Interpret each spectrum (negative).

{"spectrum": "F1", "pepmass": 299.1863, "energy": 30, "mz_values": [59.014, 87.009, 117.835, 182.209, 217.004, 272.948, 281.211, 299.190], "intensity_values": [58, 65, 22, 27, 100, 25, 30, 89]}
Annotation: No confident formula. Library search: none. The spectrum may be mixed. Elutes at 855 s.

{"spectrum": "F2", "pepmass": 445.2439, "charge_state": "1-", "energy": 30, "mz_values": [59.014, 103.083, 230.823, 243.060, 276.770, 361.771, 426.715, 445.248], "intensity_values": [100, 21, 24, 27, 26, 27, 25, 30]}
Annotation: Composition C22H37O9-; not identified further. A better scan would help confirm this. Some main peaks are unassigned, so the spectrum may be mixed. The spectrum may be mixed. Elutes at 855 s.

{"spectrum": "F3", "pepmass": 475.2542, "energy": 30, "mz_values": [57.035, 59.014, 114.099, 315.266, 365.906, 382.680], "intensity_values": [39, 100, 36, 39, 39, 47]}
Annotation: Ion formula probably C23H39O10-. A better scan would help confirm this. The spectrum may be mixed. Elutes at 855 s.

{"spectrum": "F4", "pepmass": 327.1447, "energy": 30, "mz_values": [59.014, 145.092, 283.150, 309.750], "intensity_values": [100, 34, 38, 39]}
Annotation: Composition C16H23O7-; not identified further. A better scan would help confirm this. The spectrum may be mixed. Elutes at 855 s.

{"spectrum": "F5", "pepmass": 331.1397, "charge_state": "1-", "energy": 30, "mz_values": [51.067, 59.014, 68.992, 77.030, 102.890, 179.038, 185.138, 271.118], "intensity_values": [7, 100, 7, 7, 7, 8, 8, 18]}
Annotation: Ion formula probably C15H23O8-. (p = 0.65). Elutes at 854 s.
Annotated peaks: 59.014: C2H3O2- | 271.118: C13H19O6-

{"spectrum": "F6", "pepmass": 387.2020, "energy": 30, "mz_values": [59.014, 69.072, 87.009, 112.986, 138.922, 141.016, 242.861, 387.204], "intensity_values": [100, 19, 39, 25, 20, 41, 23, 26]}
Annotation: Composition C19H31O8-; not identified further. A better scan would help confirm this. (p = 0.91) The spectrum may be mixed. Elutes at 855 s.
Annotated peaks: 59.014: C2H3O2- | 69.072: C5H9- | 87.009: C3H3O3- | 387.204: precursor

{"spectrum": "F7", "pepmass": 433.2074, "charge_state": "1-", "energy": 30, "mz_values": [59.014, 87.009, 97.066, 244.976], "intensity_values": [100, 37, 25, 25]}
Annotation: Ion formula probably C20H33O10-. A better scan would help confirm this. (p = 0.88) The spectrum may be mixed. Elutes at 854 s.
Annotated peaks: 59.014: C2H3O2- | 87.009: C3H3O3- | 97.066: C6H9O-

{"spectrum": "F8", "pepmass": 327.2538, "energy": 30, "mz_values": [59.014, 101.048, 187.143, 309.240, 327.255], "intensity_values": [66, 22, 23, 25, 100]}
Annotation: Composition C19H35O4-; not identified further. The spectrum may be mixed. Elutes at 854 s.

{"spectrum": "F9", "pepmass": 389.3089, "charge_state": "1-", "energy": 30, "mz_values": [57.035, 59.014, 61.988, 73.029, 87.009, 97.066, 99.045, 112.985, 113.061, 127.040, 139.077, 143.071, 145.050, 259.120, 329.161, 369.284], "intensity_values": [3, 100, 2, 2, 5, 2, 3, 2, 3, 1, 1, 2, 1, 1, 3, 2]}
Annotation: Tentative formulas, best first: C22H45O3S- 0.81. If right, neutral C22H46O3S, [M-H]-. If C22H45O3S-: fragment formulas: 87.009 C3H3O3-, 59.014 C2H3O2-. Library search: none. The spectrum may be mixed. Elutes at 854 s.

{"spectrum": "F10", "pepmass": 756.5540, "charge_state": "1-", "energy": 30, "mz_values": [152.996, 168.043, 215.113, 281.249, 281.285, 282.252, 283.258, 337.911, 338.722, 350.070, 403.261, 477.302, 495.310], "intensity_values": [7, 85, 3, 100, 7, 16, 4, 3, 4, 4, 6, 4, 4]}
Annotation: Ion formula probably C42H79NO8P-. Likely class: Glycerophospholipids. (p = 0.79). Elutes at 855 s.
Annotated peaks: 152.996: C3H6O5P- | 168.043: C4H11NO4P- | 281.249: C18H33O2- | 281.285: C19H37O- | 403.261: C21H40O5P-

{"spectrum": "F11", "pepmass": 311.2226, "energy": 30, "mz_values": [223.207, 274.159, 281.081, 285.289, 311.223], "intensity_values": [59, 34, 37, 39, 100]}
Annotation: Ion formula probably C18H31O4-. The spectrum may be mixed. Elutes at 855 s.

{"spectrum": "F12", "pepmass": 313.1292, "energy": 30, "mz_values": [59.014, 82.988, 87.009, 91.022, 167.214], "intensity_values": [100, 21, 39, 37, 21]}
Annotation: Ion formula probably C15H21O7-. (p = 0.54) The spectrum may be mixed. Elutes at 855 s.
Annotated peaks: 59.014: C2H3O2- | 87.009: C3H3O3-

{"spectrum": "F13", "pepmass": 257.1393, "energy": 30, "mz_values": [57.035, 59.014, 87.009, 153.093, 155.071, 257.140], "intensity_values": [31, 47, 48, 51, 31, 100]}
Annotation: Likely formula C13H22O5 ([M-H]-, ion C13H21O5-). (p = 0.72) The spectrum may be mixed. Elutes at 854 s.
Annotated peaks: 57.035: C3H5O- | 59.014: C2H3O2- | 87.009: C3H3O3- | 153.093: C9H13O2- | 155.071: C8H11O3- | 257.140: precursor

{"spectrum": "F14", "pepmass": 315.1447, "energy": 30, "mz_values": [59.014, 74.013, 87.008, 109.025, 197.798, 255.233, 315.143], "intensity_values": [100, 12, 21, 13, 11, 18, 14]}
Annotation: Ion formula probably C15H23O7-. A better scan would help confirm this. (p = 0.90) The spectrum may be mixed. Elutes at 854 s.
Annotated peaks: 59.014: C2H3O2- | 87.008: C3H3O3- | 315.143: precursor

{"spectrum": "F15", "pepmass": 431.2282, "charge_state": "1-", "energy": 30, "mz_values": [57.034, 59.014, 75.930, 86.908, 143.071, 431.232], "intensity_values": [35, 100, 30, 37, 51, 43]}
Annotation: Ion formula probably C21H35O9-. (p = 0.89). Elutes at 854 s.
Annotated peaks: 57.034: C3H5O- | 59.014: C2H3O2- | 143.071: C7H11O3- | 431.232: precursor

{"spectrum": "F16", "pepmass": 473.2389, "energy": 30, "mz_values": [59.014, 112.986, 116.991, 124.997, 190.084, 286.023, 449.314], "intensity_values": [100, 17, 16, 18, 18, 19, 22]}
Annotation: Ion formula probably C23H37O10-. A better scan would help confirm this. The spectrum may be mixed. Elutes at 855 s.

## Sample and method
Organism: Caenorhabditis elegans
Mass spectrometer: Thermo Orbitrap ID-X Tribrid
Medium: NGM plates with OP50, 51 mM NaCl
Method: negative mode lipidomics, C18
Genotype: osm-8(dr170) mutant
Material: whole worms (day 1 adults)
Time: day 1 adult
This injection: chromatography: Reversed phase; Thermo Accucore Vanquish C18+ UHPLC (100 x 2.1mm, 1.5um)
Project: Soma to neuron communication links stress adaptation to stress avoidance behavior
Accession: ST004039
